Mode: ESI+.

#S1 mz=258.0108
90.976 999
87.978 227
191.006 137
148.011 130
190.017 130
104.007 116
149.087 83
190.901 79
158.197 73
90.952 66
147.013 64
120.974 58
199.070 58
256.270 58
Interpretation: Reads as inorganic or metal-containing ion. tR 9.9 min.

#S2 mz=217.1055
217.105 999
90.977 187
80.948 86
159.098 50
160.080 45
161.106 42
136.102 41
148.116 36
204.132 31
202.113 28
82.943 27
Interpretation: Reads as inorganic or metal-containing ion. A better scan would help confirm this. tR 9.9 min.

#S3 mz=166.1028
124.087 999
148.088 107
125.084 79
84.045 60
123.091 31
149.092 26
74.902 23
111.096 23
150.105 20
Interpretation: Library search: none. No confident formula. tR 10.0 min.

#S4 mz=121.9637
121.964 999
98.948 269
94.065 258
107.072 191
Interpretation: Reads as inorganic or metal-containing ion. A better scan would help confirm this. tR 10.0 min.

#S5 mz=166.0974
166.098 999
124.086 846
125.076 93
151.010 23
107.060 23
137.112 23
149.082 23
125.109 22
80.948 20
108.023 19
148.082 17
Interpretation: Likely formula C8H11N3O ([M+H]+, ion C8H12N3O+). A better scan would help confirm this. tR 10.0 min.

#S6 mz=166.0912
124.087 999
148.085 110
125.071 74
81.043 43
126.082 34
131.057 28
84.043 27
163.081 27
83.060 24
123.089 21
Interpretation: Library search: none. No confident formula. tR 10.0 min.

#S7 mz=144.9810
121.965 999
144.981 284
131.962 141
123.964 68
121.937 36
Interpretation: Reads as inorganic or metal-containing ion. tR 10.1 min.

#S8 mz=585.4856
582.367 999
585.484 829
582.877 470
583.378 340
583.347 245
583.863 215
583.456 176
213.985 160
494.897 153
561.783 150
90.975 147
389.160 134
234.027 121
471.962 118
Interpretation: Ion formula C36H66NaO4+; adduct and structure open. A better scan would help confirm this. Some main peaks are unassigned, so the spectrum may be mixed. tR 10.1 min.

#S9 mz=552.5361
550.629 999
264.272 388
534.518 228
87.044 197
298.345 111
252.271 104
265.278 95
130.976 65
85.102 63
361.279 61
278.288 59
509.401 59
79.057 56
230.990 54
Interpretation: Ion formula C35H70NO3+; adduct and structure open. A better scan would help confirm this. Some main peaks are unassigned, so the spectrum may be mixed. tR 10.1 min.

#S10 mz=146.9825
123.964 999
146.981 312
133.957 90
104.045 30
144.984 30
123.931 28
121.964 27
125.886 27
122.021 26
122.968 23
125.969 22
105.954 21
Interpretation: Reads as inorganic or metal-containing ion. tR 10.1 min.

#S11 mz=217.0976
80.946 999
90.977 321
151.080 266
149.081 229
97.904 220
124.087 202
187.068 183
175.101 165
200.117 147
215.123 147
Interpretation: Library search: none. No confident formula. Small ions: 124.087 C6H10N3+. tR 10.1 min.

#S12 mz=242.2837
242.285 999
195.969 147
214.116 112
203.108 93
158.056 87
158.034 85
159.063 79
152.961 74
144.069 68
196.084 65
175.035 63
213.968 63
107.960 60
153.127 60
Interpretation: Ion formula probably C16H36N+. A better scan would help confirm this. tR 10.2 min.

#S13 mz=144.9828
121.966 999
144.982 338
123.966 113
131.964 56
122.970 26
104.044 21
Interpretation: Reads as inorganic or metal-containing ion. tR 10.2 min.

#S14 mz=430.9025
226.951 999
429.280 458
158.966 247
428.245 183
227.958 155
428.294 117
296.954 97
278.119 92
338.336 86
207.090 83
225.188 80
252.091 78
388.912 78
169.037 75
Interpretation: Reads as inorganic or metal-containing ion. A better scan would help confirm this. tR 10.2 min.

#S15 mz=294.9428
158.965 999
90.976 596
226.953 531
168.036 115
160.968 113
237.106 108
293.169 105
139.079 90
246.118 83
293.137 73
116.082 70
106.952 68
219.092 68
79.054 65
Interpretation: Reads as salt cluster ion (C4O4F6Na3+). tR 10.2 min.

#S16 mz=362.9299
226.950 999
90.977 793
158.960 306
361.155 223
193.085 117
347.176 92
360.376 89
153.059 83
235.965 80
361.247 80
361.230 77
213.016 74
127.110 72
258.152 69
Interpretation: Reads as inorganic or metal-containing ion. A better scan would help confirm this. tR 10.2 min.

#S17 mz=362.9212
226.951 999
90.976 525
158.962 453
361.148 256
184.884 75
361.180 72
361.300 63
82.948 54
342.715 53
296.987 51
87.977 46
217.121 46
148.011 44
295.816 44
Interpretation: Reads as inorganic or metal-containing ion. tR 10.2 min.

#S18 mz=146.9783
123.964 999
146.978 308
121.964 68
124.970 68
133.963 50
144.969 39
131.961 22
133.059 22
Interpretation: Reads as inorganic or metal-containing ion. tR 10.3 min.

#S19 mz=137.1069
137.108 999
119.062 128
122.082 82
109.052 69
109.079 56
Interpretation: Ion formula C8H13N2+; adduct and structure open. A better scan would help confirm this. tR 10.3 min.

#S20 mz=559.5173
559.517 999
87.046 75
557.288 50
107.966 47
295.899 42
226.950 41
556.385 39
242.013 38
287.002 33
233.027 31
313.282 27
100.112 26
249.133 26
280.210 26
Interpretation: Ion formula probably C34H68N2NaO2+. Another ion of the same compound would help confirm this. tR 10.3 min.

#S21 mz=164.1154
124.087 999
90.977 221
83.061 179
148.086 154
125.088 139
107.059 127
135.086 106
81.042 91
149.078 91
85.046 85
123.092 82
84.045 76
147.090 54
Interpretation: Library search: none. No confident formula. tR 10.3 min.

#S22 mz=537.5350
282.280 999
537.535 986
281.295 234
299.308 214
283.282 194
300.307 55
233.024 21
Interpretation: [M+H]+ of C34H68N2O2; a weak lead is N-[2-(hexadecanoylamino)ethyl]hexadecanamide, CCCCCCCCCCCCCCCC(=O)NCCNC(=O)CCCCCCCCCCCCCCC or something close to it. A better scan would help confirm this. tR 10.4 min.
Chance of each structure for C34H68N2O2 [M+H]+: 0.59 N-[2-(hexadecanoylamino)ethyl]hexadecanamide, CCCCCCCCCCCCCCCC(=O)NCCNC(=O)CCCCCCCCCCCCCCC | 0.41 not listed

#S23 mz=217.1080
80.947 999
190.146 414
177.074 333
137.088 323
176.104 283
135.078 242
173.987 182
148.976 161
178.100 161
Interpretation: Reads as inorganic or metal-containing ion. A better scan would help confirm this. tR 10.4 min.

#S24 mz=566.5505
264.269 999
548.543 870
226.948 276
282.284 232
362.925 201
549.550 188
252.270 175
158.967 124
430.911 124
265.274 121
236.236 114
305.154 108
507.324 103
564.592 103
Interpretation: Probably Cer 36:1;O2, C36H71NO3, as [M+H]+. tR 10.4 min.

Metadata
Species: Homo sapiens
Instrument: impact
Preparation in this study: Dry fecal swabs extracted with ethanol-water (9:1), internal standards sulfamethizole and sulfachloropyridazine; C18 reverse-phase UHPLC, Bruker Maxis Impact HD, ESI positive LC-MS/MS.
Sample: time: day 6; extract: ethanol-water (9:1); clinical group: healthy; material: feces; method: C18 reverse phase, ESI positive, Maxis Impact HD
Data set: Malawi Legume Study
Accession: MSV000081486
